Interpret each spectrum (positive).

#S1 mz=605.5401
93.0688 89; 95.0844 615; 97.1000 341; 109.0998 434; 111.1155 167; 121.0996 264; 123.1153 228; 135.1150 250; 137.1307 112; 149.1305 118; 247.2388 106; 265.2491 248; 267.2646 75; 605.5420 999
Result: Ion formula probably C39H71O4+. What was isolated is the M+2 isotope of that ion. Elutes at 3362 s.

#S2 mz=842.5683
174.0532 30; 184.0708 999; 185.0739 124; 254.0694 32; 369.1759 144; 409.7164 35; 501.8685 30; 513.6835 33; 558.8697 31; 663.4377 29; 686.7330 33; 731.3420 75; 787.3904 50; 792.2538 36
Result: Ion formula probably C47H82NNaO8P+. Estimated probability 0.61. Elutes at 3040 s.

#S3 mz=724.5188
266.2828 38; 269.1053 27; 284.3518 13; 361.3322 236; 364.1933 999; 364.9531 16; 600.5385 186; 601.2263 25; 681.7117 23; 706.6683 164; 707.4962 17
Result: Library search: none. Tentative formulas, best first: C41H76NO5P2+ (score 0.13, explains 72%). Elutes at 3380 s.

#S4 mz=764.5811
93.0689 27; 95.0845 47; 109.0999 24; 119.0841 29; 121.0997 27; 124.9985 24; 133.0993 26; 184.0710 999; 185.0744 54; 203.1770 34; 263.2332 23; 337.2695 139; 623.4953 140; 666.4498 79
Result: Ion formula probably C41H83NO9P+. This scan alone may not settle the call. Elutes at 3101 s.

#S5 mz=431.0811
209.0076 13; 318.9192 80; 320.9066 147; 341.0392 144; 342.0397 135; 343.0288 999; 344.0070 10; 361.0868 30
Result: Likely inorganic or metal-containing ion. This scan alone may not settle the call. Estimated probability 0.71. Elutes at 3049 s.

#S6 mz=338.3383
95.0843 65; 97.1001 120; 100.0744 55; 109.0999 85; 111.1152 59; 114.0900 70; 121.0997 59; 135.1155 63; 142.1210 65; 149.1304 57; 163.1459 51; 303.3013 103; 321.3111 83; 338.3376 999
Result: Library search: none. No confident formula. Mass differences fit NH3 to 321.3111, H2O + NH3 to 303.3013. Elutes at 2492 s.

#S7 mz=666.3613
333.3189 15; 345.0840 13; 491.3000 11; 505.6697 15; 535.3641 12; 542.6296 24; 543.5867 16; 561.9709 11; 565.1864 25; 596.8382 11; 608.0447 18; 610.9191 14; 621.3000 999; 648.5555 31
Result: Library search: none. Tentative formulas, best first: C31H57NO12P+ (score 0.10, explains 50%). Elutes at 2263 s.

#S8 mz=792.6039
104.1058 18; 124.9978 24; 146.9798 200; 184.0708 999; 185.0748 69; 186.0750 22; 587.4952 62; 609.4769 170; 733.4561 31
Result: Ion formula probably C43H85NO9P+. What was isolated is the M+2 isotope of that ion. Elutes at 3142 s.

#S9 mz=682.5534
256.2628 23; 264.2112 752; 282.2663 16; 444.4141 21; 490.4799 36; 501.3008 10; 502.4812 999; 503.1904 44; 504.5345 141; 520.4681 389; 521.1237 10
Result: Likely inorganic or metal-containing ion. This scan alone may not settle the call. Estimated probability 0.78. Elutes at 3152 s.

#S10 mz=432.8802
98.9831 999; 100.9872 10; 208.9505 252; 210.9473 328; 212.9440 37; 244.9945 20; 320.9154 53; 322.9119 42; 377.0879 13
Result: Likely inorganic or metal-containing ion. Estimated probability 0.80. Elutes at 2414 s.

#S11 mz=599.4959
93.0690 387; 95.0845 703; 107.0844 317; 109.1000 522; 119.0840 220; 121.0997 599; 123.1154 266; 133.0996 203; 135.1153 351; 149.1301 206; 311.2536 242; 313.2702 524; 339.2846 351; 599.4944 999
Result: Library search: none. No confident formula. By mass alone: 93.0690 C7H9+. Elutes at 2662 s.

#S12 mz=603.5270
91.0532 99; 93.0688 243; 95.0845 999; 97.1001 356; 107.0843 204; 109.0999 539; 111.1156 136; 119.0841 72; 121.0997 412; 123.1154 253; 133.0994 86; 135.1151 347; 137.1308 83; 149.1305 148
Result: Ion formula probably C39H69O4+. What was isolated is the M+2 isotope of that ion. Elutes at 3143 s.

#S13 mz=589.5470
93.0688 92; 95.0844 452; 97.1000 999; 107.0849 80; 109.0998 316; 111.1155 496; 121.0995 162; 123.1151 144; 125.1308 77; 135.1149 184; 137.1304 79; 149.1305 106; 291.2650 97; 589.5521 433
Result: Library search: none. No confident formula. By mass alone: 107.0849 C8H11+. Elutes at 3135 s.

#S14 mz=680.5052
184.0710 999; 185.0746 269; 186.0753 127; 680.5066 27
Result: Likely inorganic or metal-containing ion. This scan alone may not settle the call. Estimated probability 0.76. Elutes at 2792 s.

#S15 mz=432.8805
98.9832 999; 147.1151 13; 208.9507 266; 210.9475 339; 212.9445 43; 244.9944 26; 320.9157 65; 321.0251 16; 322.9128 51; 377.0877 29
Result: Likely inorganic or metal-containing ion. Estimated probability 0.80. Elutes at 2349 s.

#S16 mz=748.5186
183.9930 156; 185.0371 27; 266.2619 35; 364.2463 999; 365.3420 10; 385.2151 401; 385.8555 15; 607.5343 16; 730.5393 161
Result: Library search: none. Tentative formulas, best first: C43H76NO5P2+ (score 0.08, explains 83%). Elutes at 3301 s.

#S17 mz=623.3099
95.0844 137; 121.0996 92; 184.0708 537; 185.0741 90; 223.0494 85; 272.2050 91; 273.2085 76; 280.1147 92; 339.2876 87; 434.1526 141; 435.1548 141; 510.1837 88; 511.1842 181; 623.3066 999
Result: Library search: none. No confident formula. Elutes at 2516 s.

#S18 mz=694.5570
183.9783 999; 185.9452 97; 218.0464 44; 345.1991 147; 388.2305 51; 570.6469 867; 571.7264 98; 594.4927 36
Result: Likely inorganic or metal-containing ion. Estimated probability 0.65. Elutes at 3328 s.

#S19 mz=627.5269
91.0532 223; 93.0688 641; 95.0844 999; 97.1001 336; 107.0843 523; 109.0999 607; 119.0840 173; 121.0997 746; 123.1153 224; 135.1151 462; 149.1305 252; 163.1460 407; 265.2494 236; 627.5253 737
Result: Ion formula probably C41H69O4+. What was isolated is the M+2 isotope of that ion. Elutes at 2868 s.

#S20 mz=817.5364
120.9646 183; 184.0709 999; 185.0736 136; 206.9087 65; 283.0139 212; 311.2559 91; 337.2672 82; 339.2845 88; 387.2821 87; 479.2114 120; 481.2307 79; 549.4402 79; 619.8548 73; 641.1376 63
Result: Ion formula probably C42H78N2O11P+. This scan alone may not settle the call. Elutes at 2395 s.

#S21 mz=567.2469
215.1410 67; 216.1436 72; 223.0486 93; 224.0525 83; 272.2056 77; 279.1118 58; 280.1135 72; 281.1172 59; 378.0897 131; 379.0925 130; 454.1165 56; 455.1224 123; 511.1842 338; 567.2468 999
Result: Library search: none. No confident formula. Mass differences fit C4H8 to 511.1842. Elutes at 2275 s.

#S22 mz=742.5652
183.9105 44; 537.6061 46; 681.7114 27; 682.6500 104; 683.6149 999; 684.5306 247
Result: Ion formula probably C40H80NNaO7P+. What was isolated is the M+2 isotope of that ion. Elutes at 3454 s.

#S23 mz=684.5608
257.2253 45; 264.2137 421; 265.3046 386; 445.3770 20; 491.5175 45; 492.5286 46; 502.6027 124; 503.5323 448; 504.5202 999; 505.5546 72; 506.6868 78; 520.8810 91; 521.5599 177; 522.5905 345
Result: Likely inorganic or metal-containing ion. Estimated probability 0.65. Elutes at 3164 s.

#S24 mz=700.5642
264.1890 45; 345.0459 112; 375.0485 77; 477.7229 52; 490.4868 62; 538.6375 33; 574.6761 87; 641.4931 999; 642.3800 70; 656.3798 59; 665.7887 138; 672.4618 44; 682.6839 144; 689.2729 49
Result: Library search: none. Tentative formulas, best first: C40H79NO6P+ (score 0.18, explains 37%). Mass differences fit C3H9N to 641.4931. Elutes at 3152 s.

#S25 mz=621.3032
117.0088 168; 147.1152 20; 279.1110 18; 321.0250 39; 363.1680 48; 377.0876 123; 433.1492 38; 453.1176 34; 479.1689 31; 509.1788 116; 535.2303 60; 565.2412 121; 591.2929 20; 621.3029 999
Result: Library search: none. No confident formula. Mass differences fit CH2O to 591.2929, C4H8 to 565.2412. Elutes at 2418 s.

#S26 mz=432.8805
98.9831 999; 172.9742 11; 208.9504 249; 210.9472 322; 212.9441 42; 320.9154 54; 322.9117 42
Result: Likely inorganic or metal-containing ion. Estimated probability 0.80. Elutes at 2216 s.

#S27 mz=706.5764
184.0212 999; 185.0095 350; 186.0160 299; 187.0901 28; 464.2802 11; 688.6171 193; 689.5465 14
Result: The ion is C39H81NO7P+. This scan alone may not settle the call. Some main peaks are unassigned, so the spectrum may be mixed. Elutes at 3058 s.

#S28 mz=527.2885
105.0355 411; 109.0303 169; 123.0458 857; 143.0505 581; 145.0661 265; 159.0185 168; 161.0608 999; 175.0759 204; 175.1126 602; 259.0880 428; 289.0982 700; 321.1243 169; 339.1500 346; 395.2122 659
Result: Ion formula probably C28H39N4O6+. This scan alone may not settle the call. Elutes at 2247 s.

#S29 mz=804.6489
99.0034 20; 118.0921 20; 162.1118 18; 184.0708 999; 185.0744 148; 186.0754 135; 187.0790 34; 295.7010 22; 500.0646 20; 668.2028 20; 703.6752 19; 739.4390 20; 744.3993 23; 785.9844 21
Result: The ion is C45H91NO8P+. Elutes at 3467 s.

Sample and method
Species: Homo sapiens
Acquired on: LTQ Orbitrap Velos
Strain: Calu-3
Time: 48 h
Extract: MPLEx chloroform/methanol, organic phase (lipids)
Treatment: mock infection
Method: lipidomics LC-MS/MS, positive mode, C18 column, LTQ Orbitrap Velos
Material: cultured lung cells, lipid extract
Title: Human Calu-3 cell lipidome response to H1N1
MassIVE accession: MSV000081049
